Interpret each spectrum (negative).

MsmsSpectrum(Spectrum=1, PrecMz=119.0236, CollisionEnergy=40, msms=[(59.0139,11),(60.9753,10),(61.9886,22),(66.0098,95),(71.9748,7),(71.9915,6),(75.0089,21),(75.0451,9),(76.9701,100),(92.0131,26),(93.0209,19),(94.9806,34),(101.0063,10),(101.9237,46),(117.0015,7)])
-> Small ions: 75.0089 C2H3O3-, 59.0139 C2H3O2-. Formula: undetermined. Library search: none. The spectrum may be mixed. Retention 3.1 min.

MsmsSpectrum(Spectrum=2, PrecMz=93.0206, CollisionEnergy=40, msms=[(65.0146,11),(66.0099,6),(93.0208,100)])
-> Likely formula C3H2N4 ([M-H]-, ion C3HN4-). Retention 3.1 min.

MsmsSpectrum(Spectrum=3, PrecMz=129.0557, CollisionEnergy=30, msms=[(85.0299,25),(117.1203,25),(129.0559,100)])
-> The ion is C6H9O3-. This scan alone may not settle the call. Retention 3.1 min.

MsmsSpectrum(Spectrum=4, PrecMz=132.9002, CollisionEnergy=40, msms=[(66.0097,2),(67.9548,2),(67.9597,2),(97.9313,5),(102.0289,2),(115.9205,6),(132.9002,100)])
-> Likely inorganic or metal-containing ion. Confidence 0.65. Retention 3.1 min.

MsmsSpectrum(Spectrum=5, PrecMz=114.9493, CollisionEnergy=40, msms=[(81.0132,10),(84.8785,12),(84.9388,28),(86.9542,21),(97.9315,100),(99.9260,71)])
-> Likely inorganic or metal-containing ion. Confidence 0.80. The spectrum may be mixed. Retention 3.1 min.

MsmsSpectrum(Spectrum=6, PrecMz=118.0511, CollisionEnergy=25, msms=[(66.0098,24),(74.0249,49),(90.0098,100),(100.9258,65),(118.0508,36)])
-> The ion is C4H8NO3-. The spectrum may be mixed. Retention 3.1 min.

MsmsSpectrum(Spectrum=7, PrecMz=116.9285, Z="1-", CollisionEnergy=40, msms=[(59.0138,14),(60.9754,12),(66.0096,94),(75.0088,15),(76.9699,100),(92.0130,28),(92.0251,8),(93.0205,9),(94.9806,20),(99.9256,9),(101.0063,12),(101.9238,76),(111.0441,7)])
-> Likely inorganic or metal-containing ion. Confidence 0.80. Retention 3.1 min.

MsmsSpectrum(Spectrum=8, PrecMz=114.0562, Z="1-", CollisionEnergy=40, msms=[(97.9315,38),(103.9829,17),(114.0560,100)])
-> The ion is C5H8NO2-. This scan alone may not settle the call. Retention 3.1 min.

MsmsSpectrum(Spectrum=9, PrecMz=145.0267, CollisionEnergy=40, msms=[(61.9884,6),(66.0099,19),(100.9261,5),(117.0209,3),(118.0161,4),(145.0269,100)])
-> The ion is C5HN6-. Retention 3.1 min.

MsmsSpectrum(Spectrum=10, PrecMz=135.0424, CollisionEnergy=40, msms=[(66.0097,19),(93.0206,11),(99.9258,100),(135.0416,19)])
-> The ion is C4H3N6-. This scan alone may not settle the call. The spectrum may be mixed. Retention 3.1 min.

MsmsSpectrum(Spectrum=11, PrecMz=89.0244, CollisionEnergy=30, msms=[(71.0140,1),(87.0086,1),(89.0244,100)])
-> Ion formula probably C3H5O3-. Possibly formed in the source. Confidence 0.88. Retention 3.1 min.
Fragment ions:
  71.0140 C3H3O2- (H2O lost)
  89.0244 precursor

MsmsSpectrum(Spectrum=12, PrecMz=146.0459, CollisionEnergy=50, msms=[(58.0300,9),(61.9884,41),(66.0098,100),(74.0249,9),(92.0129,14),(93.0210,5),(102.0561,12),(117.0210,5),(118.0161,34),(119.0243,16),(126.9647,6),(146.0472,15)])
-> The ion is C5H8NO4-. The spectrum may be mixed. Retention 3.1 min.

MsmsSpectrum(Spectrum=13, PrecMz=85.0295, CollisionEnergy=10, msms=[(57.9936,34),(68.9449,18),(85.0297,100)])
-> Ion formula probably C4H5O2-. This scan alone may not settle the call. The spectrum may be mixed. Retention 3.1 min.

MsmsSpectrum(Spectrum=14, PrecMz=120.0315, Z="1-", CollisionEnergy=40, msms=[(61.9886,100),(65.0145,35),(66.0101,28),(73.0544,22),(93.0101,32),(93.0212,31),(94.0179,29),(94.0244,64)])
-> Ion formula probably C4H2N5-. Some main peaks are unassigned, so the spectrum may be mixed. Retention 3.1 min.

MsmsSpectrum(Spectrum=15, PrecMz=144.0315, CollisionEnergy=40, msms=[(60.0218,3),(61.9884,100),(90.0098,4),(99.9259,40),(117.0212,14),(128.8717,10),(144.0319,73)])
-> Ion formula probably C6H2N5-. Some main peaks are unassigned, so the spectrum may be mixed. Retention 3.1 min.

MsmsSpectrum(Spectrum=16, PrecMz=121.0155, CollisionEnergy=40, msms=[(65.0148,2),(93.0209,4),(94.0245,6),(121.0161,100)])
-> Ion formula probably C4HN4O-. Confidence 0.73. Retention 3.1 min.
Fragment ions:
  65.0148 C3HN2- (CN2O lost)
  121.0161 precursor

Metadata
Mass spectrometer: Thermo Orbitrap Exploris 120
Sample: run type: pooled QC; material: Colon; chromatography: HILIC; Atlantis Premier BEH Z-HILIC Column (2.1 × 100 mm, 1.7 μm)
Study: Metabolic Flux Analysis of Glycolysis and the Pentose Phosphate Pathway Using U-¹³C-Glucose Stable Isotope Tracing in WT type and TIGAR-knockout HIEC-6 cells
